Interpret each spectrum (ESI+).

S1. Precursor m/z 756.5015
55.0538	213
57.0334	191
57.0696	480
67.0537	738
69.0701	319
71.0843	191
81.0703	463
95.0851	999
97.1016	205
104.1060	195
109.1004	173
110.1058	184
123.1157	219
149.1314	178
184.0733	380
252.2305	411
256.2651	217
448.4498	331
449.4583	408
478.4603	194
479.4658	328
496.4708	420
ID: Likely the lipid PI-Cer 31:0;O3 (C37H74NO12P, [M+H]+). This scan alone may not settle the call. Elutes at 882 s.
Assigned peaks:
- 55.0538 C4H7+
- 57.0334 C3H5O+
- 57.0696 C4H9+
- 67.0537 C5H7+
- 69.0701 C5H9+
- 81.0703 C6H9+
- 95.0851 C7H11+
- 97.1016 C7H13+
- 104.1060 C5H14NO+
- 109.1004 C8H13+
- 123.1157 C9H15+
- 149.1314 C11H17+
- 184.0733 C5H15NO4P+
- 252.2305 C16H30NO+
- 448.4498 C30H58NO+
- 478.4603 C31H60NO2+
- 496.4708 C31H62NO3+

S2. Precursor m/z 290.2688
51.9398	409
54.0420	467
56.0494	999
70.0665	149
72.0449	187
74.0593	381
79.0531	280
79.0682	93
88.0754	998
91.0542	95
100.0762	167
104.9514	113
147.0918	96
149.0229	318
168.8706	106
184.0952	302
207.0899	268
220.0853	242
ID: Composition C16H36NO3+; not identified further. Elutes at 883 s.
Candidates, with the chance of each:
- 16-hydroxypalmitic acid, O=C(O)CCCCCCCCCCCCCCCO as [M+NH4]+ 0.30
- methyl 15-hydroxypentadecanoate, COC(=O)CCCCCCCCCCCCCCO as [M+NH4]+ 0.06
- 2-[decyl-[2-(2-hydroxyethoxy)ethyl]amino]ethanol, CCCCCCCCCCN(CCO)CCOCCO as [M+H]+ 0.04
- other 0.60
Assigned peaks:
- 56.0494 C3H6N+
- 72.0449 C3H6NO+
- 74.0593 C3H8NO+
- 79.0531 C6H7+
- 88.0754 C4H10NO+
- 91.0542 C7H7+
- 100.0762 C5H10NO+

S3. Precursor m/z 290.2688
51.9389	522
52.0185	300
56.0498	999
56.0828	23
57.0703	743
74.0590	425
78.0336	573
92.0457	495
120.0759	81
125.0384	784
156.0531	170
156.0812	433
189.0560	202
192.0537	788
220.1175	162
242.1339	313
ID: Composition C16H36NO3+; not identified further. This scan alone may not settle the call. Elutes at 883 s.

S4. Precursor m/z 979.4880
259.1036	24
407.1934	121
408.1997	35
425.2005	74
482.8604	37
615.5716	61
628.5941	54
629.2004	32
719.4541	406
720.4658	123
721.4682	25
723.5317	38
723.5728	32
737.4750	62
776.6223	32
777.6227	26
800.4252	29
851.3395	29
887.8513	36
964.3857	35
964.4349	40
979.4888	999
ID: Tentative composition C48H76NaO19+. Elutes at 884 s.
Assigned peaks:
- 629.2004 C26H38NaO16+
- 720.4658 C37H68O13+•
- 979.4888 precursor

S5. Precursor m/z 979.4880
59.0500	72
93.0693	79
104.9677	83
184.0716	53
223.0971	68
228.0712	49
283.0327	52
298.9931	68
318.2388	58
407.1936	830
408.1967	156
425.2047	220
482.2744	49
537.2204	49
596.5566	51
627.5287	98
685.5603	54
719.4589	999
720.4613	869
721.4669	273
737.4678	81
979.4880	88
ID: Tentative composition C48H76NaO19+. This scan alone may not settle the call. Elutes at 884 s.
Assigned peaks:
- 93.0693 C7H9+
- 223.0971 C12H15O4+
- 979.4880 precursor

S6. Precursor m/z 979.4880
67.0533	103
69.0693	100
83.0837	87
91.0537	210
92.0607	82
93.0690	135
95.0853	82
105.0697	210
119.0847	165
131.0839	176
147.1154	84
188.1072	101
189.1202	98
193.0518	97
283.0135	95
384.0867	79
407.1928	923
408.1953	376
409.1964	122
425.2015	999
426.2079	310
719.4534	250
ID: Tentative composition C48H76NaO19+. This scan alone may not settle the call. Elutes at 884 s.
Assigned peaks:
- 67.0533 C5H7+
- 69.0693 C5H9+
- 91.0537 C7H7+
- 93.0690 C7H9+
- 95.0853 C7H11+
- 105.0697 C8H9+
- 119.0847 C9H11+
- 425.2015 C18H33O11+

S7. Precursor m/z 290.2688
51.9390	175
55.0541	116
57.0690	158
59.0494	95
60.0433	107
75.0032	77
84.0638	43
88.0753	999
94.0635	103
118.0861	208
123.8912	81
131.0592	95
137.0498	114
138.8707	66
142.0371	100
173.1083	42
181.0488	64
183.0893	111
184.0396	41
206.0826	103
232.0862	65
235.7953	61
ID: Ion C16H36NO3+, likely [M+H]+ of C16H35NO3; structure open. Elutes at 885 s.
Candidates, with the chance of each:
- hydroxyhexadecanoate, CCCCCCCCCCCCCCC(O)C(=O)O as [M+NH4]+ 0.10
- 1-[bis(2-hydroxyethyl)amino]dodecan-2-ol, CCCCCCCCCCC(O)CN(CCO)CCO as [M+H]+ 0.04
- other 0.86
Assigned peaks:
- 55.0541 C4H7+
- 57.0690 C4H9+
- 59.0494 C3H7O+
- 60.0433 C2H6NO+
- 88.0753 C4H10NO+
- 118.0861 C5H12NO2+

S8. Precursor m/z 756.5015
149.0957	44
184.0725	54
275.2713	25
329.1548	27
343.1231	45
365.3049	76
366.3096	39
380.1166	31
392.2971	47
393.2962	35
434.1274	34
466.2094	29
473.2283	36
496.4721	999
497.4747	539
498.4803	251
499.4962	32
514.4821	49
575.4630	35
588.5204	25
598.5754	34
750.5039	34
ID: A weak lead: PI-Cer 31:0;O3, C37H74NO12P, [M+H]+. Elutes at 885 s.
Assigned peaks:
- 149.0957 C10H13O+
- 184.0725 C5H15NO4P+
- 365.3049 C23H41O3+
- 496.4721 C31H62NO3+
- 514.4821 C31H64NO4+

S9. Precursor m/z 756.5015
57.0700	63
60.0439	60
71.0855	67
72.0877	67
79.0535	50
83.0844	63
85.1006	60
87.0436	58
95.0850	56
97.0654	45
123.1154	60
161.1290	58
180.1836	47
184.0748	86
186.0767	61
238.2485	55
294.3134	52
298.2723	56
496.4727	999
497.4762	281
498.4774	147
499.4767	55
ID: A weak lead: PI-Cer 31:0;O3, C37H74NO12P, [M+H]+. Elutes at 885 s.
Assigned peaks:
- 57.0700 C4H9+
- 60.0439 C2H6NO+
- 71.0855 C5H11+
- 79.0535 C6H7+
- 83.0844 C6H11+
- 85.1006 C6H13+
- 87.0436 C4H7O2+
- 95.0850 C7H11+
- 97.0654 C6H9O+
- 184.0748 C12H10NO+
- 294.3134 C20H40N+
- 298.2723 C18H36NO2+
- 496.4727 C31H62NO3+

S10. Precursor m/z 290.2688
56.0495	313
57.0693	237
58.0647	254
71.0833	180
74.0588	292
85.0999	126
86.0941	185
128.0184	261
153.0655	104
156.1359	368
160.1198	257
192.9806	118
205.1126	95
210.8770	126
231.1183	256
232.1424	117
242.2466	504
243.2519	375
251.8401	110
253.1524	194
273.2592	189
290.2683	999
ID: Tentative composition C16H36NO3+. Elutes at 886 s.

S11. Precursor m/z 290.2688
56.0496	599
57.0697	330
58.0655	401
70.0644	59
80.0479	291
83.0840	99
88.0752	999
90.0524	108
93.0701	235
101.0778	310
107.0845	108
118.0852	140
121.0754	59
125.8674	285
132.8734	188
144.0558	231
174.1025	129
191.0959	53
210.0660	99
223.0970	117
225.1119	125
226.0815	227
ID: Tentative composition C16H36NO3+. Elutes at 886 s.
Candidates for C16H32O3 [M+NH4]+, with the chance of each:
- 16-hydroxypalmitic acid, O=C(O)CCCCCCCCCCCCCCCO 0.30
- hexadecaneperoxoic acid, CCCCCCCCCCCCCCCC(=O)OO 0.03
- Hexadecanoic acid, 8-hydroxy-, (S)-, CCCCCCCCC(O)CCCCCCC(=O)O 0.03
- other 0.64
Assigned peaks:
- 56.0496 C3H6N+
- 57.0697 C4H9+
- 58.0655 C3H8N+
- 70.0644 C4H8N+
- 88.0752 C4H10NO+
- 93.0701 C7H9+
- 107.0845 C8H11+
- 118.0852 C5H12NO2+

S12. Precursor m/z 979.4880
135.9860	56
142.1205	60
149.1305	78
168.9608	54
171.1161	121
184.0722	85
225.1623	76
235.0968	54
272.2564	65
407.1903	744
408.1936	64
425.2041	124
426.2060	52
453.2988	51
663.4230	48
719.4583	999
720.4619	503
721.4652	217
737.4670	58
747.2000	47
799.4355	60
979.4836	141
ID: Tentative composition C48H76NaO19+. Elutes at 887 s.
Assigned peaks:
- 168.9608 C2HO9+
- 171.1161 C13H15+
- 225.1623 C17H21+
- 235.0968 C13H15O4+
- 407.1903 C18H31O10+
- 719.4583 C37H67O13+
- 979.4836 precursor

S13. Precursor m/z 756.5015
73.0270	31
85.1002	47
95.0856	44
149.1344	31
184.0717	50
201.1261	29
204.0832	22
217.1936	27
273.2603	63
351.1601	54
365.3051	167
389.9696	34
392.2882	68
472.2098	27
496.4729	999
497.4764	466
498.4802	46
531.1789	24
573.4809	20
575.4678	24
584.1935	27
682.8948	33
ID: Likely the lipid PI-Cer 31:0;O3 (C37H74NO12P, [M+H]+). Elutes at 887 s.
Assigned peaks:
- 85.1002 C6H13+
- 95.0856 C7H11+
- 365.3051 C23H41O3+
- 496.4729 C31H62NO3+

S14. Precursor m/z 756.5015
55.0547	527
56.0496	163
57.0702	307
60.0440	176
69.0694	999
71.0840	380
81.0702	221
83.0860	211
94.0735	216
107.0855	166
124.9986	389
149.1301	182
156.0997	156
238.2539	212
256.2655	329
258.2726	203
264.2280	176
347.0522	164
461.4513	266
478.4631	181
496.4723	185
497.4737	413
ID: A weak lead: PI-Cer 31:0;O3, C37H74NO12P, [M+H]+. This scan alone may not settle the call. Elutes at 887 s.
Assigned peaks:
- 55.0547 C4H7+
- 56.0496 C3H6N+
- 57.0702 C4H9+
- 60.0440 C2H6NO+
- 69.0694 C5H9+
- 81.0702 C6H9+
- 83.0860 C6H11+
- 107.0855 C8H11+
- 124.9986 C2H6O4P+
- 478.4631 C31H60NO2+
- 496.4723 C31H62NO3+

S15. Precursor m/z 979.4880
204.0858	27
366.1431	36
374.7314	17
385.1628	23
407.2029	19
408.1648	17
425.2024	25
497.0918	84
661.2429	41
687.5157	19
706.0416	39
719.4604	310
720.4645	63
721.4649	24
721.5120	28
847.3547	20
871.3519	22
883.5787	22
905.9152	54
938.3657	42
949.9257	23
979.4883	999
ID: Tentative composition C48H76NaO19+. Elutes at 888 s.
Assigned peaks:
- 407.2029 C20H32NaO7+
- 425.2024 C18H33O11+
- 661.2429 C31H42NaO14+
- 979.4883 precursor

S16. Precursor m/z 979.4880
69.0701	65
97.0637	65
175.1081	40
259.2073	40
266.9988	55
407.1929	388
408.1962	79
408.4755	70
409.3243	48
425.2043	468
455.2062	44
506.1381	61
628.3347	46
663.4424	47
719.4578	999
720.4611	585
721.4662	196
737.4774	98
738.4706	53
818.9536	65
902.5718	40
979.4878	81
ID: Tentative composition C48H76NaO19+. This scan alone may not settle the call. Elutes at 888 s.
Assigned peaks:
- 69.0701 C5H9+
- 97.0637 C6H9O+
- 175.1081 C10H16NaO+
- 266.9988 C7H7O11+
- 719.4578 C37H67O13+
- 979.4878 precursor

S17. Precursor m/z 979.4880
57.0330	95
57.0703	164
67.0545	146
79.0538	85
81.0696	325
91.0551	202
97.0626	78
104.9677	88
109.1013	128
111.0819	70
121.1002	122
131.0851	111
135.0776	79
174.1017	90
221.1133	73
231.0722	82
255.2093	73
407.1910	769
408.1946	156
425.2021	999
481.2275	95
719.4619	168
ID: Tentative composition C50H75O19+. Elutes at 888 s.
Assigned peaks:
- 57.0330 C3H5O+
- 57.0703 C4H9+
- 67.0545 C5H7+
- 79.0538 C6H7+
- 81.0696 C6H9+
- 109.1013 C8H13+
- 121.1002 C9H13+
- 131.0851 C10H11+
- 255.2093 C19H27+
- 407.1910 C18H31O10+
- 425.2021 C18H33O11+
- 481.2275 C21H37O12+
- 719.4619 C48H63O5+

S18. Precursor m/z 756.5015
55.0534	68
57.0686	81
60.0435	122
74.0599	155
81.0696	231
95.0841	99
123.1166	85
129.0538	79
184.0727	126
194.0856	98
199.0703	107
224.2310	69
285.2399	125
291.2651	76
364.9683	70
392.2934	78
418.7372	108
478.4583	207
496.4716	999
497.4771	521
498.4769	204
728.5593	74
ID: A weak lead: PI-Cer 31:0;O3, C37H74NO12P, [M+H]+. Elutes at 889 s.
Assigned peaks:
- 55.0534 C4H7+
- 60.0435 C2H6NO+
- 74.0599 C3H8NO+
- 81.0696 C6H9+
- 123.1166 C9H15+
- 129.0538 C6H9O3+
- 184.0727 C5H15NO4P+
- 478.4583 C31H60NO2+
- 496.4716 C31H62NO3+

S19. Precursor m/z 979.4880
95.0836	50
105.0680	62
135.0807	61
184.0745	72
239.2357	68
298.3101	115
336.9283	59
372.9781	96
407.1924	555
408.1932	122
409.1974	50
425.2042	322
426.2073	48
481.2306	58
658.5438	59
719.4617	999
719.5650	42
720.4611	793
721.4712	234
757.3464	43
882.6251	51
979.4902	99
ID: Tentative composition C48H76NaO19+. This scan alone may not settle the call. Elutes at 890 s.
Assigned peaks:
- 135.0807 C9H11O+
- 239.2357 C16H31O+
- 407.1924 C18H31O10+
- 979.4902 precursor

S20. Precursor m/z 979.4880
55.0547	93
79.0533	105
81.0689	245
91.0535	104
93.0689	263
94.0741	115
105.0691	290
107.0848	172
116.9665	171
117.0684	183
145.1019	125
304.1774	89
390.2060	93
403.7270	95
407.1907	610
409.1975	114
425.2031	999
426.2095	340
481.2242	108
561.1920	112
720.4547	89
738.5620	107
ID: Tentative composition C48H76NaO19+. This scan alone may not settle the call. Elutes at 890 s.
Assigned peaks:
- 55.0547 C4H7+
- 79.0533 C6H7+
- 81.0689 C6H9+
- 91.0535 C7H7+
- 93.0689 C7H9+
- 105.0691 C8H9+
- 107.0848 C8H11+
- 407.1907 C18H31O10+

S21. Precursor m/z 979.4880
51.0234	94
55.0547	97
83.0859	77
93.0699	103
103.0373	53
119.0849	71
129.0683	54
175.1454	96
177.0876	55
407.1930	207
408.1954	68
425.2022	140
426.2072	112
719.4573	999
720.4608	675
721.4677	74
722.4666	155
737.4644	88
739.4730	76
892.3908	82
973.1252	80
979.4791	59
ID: Tentative composition C48H76NaO19+. Elutes at 890 s.
Assigned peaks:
- 51.0234 C4H3+
- 55.0547 C4H7+
- 83.0859 C6H11+
- 93.0699 C7H9+
- 119.0849 C9H11+
- 177.0876 C9H14NaO2+
- 425.2022 C18H33O11+
- 979.4791 precursor

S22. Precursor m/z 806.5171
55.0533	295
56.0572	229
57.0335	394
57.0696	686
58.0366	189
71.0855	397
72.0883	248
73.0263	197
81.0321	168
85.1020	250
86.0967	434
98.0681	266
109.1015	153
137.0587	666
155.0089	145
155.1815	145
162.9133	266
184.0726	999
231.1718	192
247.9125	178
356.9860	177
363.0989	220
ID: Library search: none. No confident formula. By mass alone: 109.1015 C8H13+, 86.0967 C5H12N+, 71.0855 C5H11+, 57.0696 C4H9+, 57.0335 C3H5O+, 55.0533 C4H7+. Elutes at 891 s.

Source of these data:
Organism or sample type: Tunicata
Acquired on: 6545 Q-TOF LC/MS
Preparation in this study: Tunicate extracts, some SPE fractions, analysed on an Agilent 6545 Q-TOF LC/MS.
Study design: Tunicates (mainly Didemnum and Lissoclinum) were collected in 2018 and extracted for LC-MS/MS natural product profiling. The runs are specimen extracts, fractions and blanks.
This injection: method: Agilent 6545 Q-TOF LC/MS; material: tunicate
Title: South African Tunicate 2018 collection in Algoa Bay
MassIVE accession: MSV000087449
